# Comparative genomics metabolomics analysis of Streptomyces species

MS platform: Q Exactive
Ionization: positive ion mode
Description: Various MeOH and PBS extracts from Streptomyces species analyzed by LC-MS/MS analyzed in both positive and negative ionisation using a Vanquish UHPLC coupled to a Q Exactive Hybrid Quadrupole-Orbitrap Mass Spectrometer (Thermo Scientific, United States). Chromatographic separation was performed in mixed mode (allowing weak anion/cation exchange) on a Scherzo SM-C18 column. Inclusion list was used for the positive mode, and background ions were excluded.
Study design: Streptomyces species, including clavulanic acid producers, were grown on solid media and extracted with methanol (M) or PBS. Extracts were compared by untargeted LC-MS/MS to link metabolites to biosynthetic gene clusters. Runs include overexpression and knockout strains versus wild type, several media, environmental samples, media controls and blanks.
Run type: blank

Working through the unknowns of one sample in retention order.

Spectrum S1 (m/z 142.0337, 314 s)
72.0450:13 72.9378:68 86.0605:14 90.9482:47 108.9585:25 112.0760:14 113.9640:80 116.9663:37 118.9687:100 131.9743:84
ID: Low-mass fragments fit 72.0450 C3H6NO+.

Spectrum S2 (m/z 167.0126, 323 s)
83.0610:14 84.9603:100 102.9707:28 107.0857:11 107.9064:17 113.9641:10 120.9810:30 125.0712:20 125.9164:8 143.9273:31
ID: Not annotated.

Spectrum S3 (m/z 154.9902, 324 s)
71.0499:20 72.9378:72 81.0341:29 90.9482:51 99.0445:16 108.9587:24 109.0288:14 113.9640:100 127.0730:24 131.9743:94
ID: Reads as inorganic or metal-containing ion.

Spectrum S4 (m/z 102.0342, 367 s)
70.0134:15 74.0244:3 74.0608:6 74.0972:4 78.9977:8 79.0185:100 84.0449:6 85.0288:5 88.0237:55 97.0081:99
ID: No confident match or formula.

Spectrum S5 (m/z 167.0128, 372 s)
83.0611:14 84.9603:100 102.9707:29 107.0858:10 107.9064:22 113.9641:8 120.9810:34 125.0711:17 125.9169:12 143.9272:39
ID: Unknown.

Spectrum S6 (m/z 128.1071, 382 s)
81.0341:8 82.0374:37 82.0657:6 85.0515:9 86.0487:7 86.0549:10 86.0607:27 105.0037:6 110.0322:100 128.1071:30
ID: Ion formula probably C7H14NO+.

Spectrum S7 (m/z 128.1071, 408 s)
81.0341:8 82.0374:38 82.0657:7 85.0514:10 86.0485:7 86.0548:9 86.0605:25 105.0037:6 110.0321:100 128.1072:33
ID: Ion formula probably C7H14NO+.

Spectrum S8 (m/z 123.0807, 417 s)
70.0132:10 79.0185:56[C5H3O+ loss of C3H8] 79.0548:12[C6H7+ loss of C2H4O] 80.0501:12 81.0705:12[C6H9+ loss of C2H2O] 88.0237:29 95.0496:12[C6H7O+ loss of C2H4] 95.0858:6[C7H11+ loss of CO] 100.0248:8 123.0807:100[precursor]
ID: Ion C8H11O+, likely [M+H]+ of C8H10O; structure open.
Structure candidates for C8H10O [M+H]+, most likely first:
12% 1-Phenylethanol, CC(O)c1ccccc1
5% 2-Phenylethanol, OCCc1ccccc1
5% 2-Methylbenzyl alcohol, Cc1ccccc1CO
78% none of these

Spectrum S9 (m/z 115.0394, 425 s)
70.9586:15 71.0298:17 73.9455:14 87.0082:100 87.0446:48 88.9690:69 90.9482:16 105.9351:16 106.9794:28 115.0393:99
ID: Precursor loses CO to 87.0446, C2H4 to 87.0082. Low-mass fragments fit 87.0446 C4H7O2+, 87.0082 C3H3O3+.

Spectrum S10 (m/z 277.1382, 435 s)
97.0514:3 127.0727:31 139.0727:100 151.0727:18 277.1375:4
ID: Possibly a dimer of the ion at 139.0727.

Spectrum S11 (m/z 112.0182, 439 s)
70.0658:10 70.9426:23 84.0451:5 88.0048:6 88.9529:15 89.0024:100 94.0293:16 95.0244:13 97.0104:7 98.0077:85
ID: Not annotated.

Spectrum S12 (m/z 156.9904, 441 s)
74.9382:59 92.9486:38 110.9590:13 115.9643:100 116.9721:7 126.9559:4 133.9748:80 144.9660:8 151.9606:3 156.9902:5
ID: Reads as inorganic or metal-containing ion.

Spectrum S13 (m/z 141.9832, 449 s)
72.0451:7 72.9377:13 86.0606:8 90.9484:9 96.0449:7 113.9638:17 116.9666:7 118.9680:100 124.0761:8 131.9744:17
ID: Likely chromium adduct ion: CrC2H6N2O2+.

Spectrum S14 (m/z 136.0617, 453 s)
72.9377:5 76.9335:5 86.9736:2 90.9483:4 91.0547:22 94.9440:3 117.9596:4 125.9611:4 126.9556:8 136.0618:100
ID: Ion formula probably C5H6N5+.

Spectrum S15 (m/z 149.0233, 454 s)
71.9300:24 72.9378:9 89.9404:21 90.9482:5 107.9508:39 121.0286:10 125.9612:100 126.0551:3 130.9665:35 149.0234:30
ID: Reads as inorganic or metal-containing ion.
